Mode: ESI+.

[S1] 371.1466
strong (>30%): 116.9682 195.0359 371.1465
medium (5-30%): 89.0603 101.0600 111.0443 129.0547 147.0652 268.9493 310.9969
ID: Reads as metal adduct ion. (p = 0.57). RT = 26.2 min

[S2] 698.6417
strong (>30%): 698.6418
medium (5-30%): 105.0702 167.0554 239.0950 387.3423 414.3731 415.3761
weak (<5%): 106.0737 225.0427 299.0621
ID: Fragments with one fitting formula: 105.0702 C8H9+. No formula scored well. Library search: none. RT = 26.8 min

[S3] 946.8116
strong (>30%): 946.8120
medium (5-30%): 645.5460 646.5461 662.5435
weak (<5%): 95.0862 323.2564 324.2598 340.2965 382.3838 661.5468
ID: Fragments with one fitting formula: 95.0862 C7H11+. No formula scored well. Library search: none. RT = 25.6 min

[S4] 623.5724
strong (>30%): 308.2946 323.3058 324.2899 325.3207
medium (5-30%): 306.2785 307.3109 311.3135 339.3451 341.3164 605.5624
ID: Ion C38H75N2O4+, likely [M+H]+ of C38H74N2O4; structure open. RT = 26.5 min

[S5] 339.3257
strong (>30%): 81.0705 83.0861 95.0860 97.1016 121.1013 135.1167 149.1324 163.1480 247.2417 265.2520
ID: The ion is C22H43O2+. Likely class: Fatty Acyls. (p = 1.00). RT = 26.0 min.
Assigned peaks: 81.0705 = C6H9+ | 83.0861 = C6H11+ | 95.0860 = C7H11+ | 97.1016 = C7H13+ | 121.1013 = C9H13+ | 135.1167 = C10H15+ | 149.1324 = C11H17+ | 163.1480 = C12H19+

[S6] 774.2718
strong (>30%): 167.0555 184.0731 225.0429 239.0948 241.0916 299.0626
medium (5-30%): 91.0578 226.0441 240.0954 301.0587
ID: No formula scored well. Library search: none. RT = 25.0 min

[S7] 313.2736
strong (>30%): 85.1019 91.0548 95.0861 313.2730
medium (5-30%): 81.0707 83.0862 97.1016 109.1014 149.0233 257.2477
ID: Likely the lipid MG 16:0 (C19H38O4, [M+H-H2O]+). (p = 0.82). RT = 25.0 min.
Assigned peaks: 81.0707 = C6H9+ | 83.0862 = C6H11+ | 85.1019 = C6H13+ | 91.0548 = C7H7+ | 95.0861 = C7H11+ | 97.1016 = C7H13+ | 109.1014 = C8H13+ | 257.2477 = C16H33O2+ | 313.2730 = precursor

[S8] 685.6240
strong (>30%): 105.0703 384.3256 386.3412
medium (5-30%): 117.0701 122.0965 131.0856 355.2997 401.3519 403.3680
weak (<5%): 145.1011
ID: Tentative composition C44H81N2O3+. RT = 25.0 min

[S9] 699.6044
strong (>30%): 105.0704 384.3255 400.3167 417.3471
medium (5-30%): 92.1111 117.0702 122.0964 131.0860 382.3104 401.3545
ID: Tentative composition C44H79N2O4+. (p = 0.64). RT = 26.8 min.
Structure candidates for C44H78N2O4 [M+H]+, most likely first: CCCCCCC(O)CC=CCCCCCCCC(=O)NCc1cccc(CNC(=O)CCCCCCCCCCC(O)CCCCCC)c1 (in silico): 0.15 | other: 0.85
Assigned peaks: 105.0704 = C8H9+ | 117.0702 = C9H9+ | 122.0964 = C8H12N+ | 131.0860 = C10H11+ | 401.3545 = C26H45N2O+

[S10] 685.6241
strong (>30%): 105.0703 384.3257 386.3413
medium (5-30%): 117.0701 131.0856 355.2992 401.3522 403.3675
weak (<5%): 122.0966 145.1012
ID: Tentative composition C44H81N2O3+. RT = 26.8 min

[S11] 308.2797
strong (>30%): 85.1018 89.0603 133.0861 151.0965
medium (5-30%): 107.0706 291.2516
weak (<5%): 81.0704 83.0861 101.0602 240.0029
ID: Tentatively 2-[2-(2-decoxyethoxy)ethoxy]ethanol, CCCCCCCCCCOCCOCCOCCO or a related isomer (C16H34O4, [M+NH4]+). Likely class: Organooxygen compounds. (p = 0.52). RT = 26.9 min.
Structure candidates for C16H34O4 [M+NH4]+, most likely first: 2-[2-(2-decoxyethoxy)ethoxy]ethanol, CCCCCCCCCCOCCOCCOCCO: 0.34 | 2-[2-[2-(8-methylnonoxy)ethoxy]ethoxy]ethanol, CC(C)CCCCCCCOCCOCCOCCO: 0.11 | other: 0.55
Assigned peaks: 83.0861 = C6H11+ | 85.1018 = C6H13+ | 101.0602 = C5H9O2+ | 107.0706 = C4H11O3+ | 151.0965 = C6H15O4+

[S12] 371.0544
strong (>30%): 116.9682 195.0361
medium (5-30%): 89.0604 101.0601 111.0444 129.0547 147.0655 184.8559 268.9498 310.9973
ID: Reads as metal adduct ion. (p = 0.78). RT = 26.9 min

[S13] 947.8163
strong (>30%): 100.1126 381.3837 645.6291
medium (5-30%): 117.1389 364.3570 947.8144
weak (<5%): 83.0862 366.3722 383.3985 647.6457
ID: Fragments with one fitting formula: 117.1389 C6H17N2+, 100.1126 C6H14N+. No formula scored well. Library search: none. RT = 25.5 min

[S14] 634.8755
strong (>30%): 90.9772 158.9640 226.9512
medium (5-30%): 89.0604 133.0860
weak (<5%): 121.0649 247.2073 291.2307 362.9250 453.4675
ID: Reads as inorganic or metal-containing ion. (p = 0.80). RT = 26.0 min

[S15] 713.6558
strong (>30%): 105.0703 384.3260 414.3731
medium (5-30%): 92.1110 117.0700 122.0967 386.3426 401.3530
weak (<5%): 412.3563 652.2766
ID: Fragments with one fitting formula: 122.0967 C8H12N+, 117.0700 C9H9+, 105.0703 C8H9+. Candidate ion formulas, none certain: C44H90O4P+, score 0.10. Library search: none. RT = 25.1 min

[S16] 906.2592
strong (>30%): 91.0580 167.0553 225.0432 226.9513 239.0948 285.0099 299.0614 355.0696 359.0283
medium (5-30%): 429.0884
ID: Reads as siloxane background ion. (p = 0.95). RT = 25.6 min

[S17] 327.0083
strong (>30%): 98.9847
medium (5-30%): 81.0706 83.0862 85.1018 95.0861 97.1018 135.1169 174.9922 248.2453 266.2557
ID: Tentative composition C9H19Cl3O4P+. RT = 26.9 min

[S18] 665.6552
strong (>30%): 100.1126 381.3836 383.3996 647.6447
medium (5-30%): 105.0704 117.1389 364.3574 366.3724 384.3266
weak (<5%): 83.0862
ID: Ion C42H85N2O3+, likely [M+H]+ of C42H84N2O3; structure open. RT = 25.6 min

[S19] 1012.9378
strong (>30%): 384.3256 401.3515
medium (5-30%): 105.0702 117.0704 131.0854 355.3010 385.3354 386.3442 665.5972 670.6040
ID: Fragments with one fitting formula: 117.0704 C9H9+, 105.0702 C8H9+. No formula scored well. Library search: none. RT = 25.6 min

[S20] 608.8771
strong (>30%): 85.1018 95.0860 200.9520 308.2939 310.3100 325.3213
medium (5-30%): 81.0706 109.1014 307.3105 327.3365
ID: Fragments with one fitting formula: 109.1014 C8H13+, 95.0860 C7H11+, 85.1018 C6H13+, 81.0706 C6H9+. No formula scored well. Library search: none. RT = 27.0 min

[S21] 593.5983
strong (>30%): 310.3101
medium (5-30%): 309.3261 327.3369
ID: The ion is C38H77N2O2+. RT = 27.0 min

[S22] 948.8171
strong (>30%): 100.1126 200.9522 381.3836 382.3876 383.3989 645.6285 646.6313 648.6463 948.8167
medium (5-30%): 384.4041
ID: Fragments with one fitting formula: 100.1126 C6H14N+. No formula scored well. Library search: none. RT = 25.4 min

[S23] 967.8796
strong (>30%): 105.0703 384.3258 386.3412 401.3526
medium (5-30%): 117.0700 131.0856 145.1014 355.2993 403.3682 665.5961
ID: Fragments with one fitting formula: 145.1014 C11H13+, 131.0856 C10H11+, 117.0700 C9H9+, 105.0703 C8H9+. No formula scored well. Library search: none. RT = 26.5 min

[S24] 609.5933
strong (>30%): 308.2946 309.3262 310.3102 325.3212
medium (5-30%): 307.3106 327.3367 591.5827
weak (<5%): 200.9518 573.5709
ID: The ion is C38H77N2O3+. RT = 25.9 min

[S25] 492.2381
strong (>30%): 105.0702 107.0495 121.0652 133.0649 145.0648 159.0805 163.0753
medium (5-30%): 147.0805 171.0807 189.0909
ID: Ion C29H34NO6+, likely [M+NH4]+ of C29H30O6; structure open. Likely class: Benzene and substituted derivatives. (p = 0.99). RT = 25.5 min.
Structure candidates for C29H30O6 [M+NH4]+, most likely first: c1ccc(OCC2CO2)c(Cc2cccc(Cc3ccccc3OCC3CO3)c2OCC2CO2)c1: 0.09 | CC(c1ccc(OCC2CO2)cc1)(c1ccc(OCC2CO2)cc1)c1ccc(OCC2CO2)cc1: 0.06 | c1cc(OCC2CO2)ccc1Cc1ccc(Cc2ccc(OCC3CO3)cc2)c(OCC2CO2)c1: 0.04 | other: 0.81
Assigned peaks: 105.0702 = C8H9+ | 107.0495 = C7H7O+ | 121.0652 = C8H9O+ | 133.0649 = C9H9O+ | 145.0648 = C10H9O+ | 147.0805 = C10H11O+ | 159.0805 = C11H11O+ | 163.0753 = C10H11O2+ | 171.0807 = C12H11O+ | 189.0909 = C12H13O2+

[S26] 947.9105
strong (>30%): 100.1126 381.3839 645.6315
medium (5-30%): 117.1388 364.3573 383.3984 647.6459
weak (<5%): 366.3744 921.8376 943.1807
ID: Fragments with one fitting formula: 117.1388 C6H17N2+, 100.1126 C6H14N+. No formula scored well. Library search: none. RT = 26.3 min

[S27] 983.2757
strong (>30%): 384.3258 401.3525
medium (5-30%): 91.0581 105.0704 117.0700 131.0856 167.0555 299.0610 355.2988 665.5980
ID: Fragments with one fitting formula: 131.0856 C10H11+, 117.0700 C9H9+, 105.0704 C8H9+. No formula scored well. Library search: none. RT = 26.6 min

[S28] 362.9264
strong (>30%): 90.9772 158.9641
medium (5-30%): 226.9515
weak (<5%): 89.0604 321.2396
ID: Probably not a sample metabolite as such: salt cluster ion, C5H5O10Na6+. (p = 0.94). RT = 26.3 min

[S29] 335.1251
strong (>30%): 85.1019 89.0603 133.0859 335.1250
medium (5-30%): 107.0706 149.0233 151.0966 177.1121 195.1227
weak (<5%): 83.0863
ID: Tentatively c1cc(OCC2CO2)ccc1Cc1ccc(OCC2CO2)cc1 or a related isomer (C19H20O4, [M+Na]+). Another ion of the same compound would help confirm this. (p = 0.52). RT = 26.0 min.
Assigned peaks: 83.0863 = C6H11+ | 85.1019 = C6H13+ | 107.0706 = C4H11O3+ | 149.0233 = C8H5O3+ | 335.1250 = precursor

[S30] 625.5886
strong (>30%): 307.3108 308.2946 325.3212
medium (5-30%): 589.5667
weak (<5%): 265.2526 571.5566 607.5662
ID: The ion is C38H77N2O4+. RT = 26.9 min

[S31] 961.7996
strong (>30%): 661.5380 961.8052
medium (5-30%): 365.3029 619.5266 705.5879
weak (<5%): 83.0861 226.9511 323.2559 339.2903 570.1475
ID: Tentative composition C57H110NaO9+. RT = 25.0 min.
Assigned peaks: 323.2559 = C18H36NaO3+ | 339.2903 = C21H39O3+ | 365.3029 = C21H42NaO3+ | 661.5380 = C39H74NaO6+ | 705.5879 = C40H81O9+ | 961.8052 = precursor

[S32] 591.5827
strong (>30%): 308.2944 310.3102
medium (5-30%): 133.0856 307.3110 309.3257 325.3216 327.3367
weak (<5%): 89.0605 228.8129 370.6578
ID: Ion C38H75N2O2+, likely [M+H]+ of C38H74N2O2; structure open. RT = 26.4 min

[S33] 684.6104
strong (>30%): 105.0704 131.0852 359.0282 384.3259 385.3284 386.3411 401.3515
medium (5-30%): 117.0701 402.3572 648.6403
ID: Fragments with one fitting formula: 117.0701 C9H9+, 105.0704 C8H9+. No formula scored well. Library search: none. RT = 26.5 min

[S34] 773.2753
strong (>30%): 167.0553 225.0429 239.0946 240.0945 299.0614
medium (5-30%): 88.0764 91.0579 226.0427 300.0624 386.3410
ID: Reads as siloxane background ion. (p = 0.95). RT = 25.0 min

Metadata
Species: Homo sapiens
Acquired on: Exactive (Thermo Scientific)
Study design: Human hepatoma HepG2 cells were treated with palmitate to model lipotoxicity and selective insulin resistance. Lipid profiles of untreated and palmitate-treated cells were compared by LC-MS lipidomics.
This injection: treatment: untreated control; extract: chloroform/methanol; strain: HepG2; material: hepatoma cells
Title: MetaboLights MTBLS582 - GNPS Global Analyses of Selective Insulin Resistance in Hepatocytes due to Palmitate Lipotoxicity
